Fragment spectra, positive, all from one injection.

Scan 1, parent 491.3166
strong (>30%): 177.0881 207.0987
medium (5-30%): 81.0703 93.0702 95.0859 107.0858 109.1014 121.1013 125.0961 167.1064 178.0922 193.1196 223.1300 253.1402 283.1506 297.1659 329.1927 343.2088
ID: Low-mass fragments fit 121.1013 C9H13+, 109.1014 C8H13+, 107.0858 C8H11+, 95.0859 C7H11+, 93.0702 C7H9+, 81.0703 C6H9+. Formula: undetermined. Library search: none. Retention 5.1 min.

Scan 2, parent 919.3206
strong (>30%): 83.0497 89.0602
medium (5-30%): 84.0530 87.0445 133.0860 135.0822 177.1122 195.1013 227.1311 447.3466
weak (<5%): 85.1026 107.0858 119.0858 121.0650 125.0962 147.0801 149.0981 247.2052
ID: Low-mass fragments fit 133.0860 C6H13O3+, 89.0602 C4H9O2+, 87.0445 C4H7O2+, 83.0497 C5H7O+. Formula: undetermined. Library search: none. Retention 5.2 min.

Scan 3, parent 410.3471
strong (>30%): 89.0601 95.0859 [C7H11+] 133.0859
medium (5-30%): 81.0704 [C6H9+] 85.1017 [C6H13+] 91.0547 [C7H7+] 93.0703 [C7H9+] 97.0651 [C6H9O+] 99.0444 [C5H7O2+] 107.0858 [C8H11+] 109.1014 [C8H13+] 119.0856 [C9H11+] 121.1012 [C9H13+] 133.1010 [C10H13+] 145.1012 [C11H13+] 239.1485 [C10H23O6+] 320.2582 393.3182
ID: Tentatively 2-[2-[2-[2-(2-undecoxyethoxy)ethoxy]ethoxy]ethoxy]ethanol, CCCCCCCCCCCOCCOCCOCCOCCOCCO or a related isomer (C21H44O6, [M+NH4]+). Retention 5.2 min.
Structure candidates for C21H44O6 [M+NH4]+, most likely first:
  0.41 2-[2-[2-[2-(2-undecoxyethoxy)ethoxy]ethoxy]ethoxy]ethanol, CCCCCCCCCCCOCCOCCOCCOCCOCCO
  0.59 something else

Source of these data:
Listed for the study as a whole: Homo sapiens, environmental samples
MS platform: Orbitrap (Q-Exactive)
Study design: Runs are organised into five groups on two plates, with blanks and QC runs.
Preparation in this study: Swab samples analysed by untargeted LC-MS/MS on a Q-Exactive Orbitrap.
Material: swab
MassIVE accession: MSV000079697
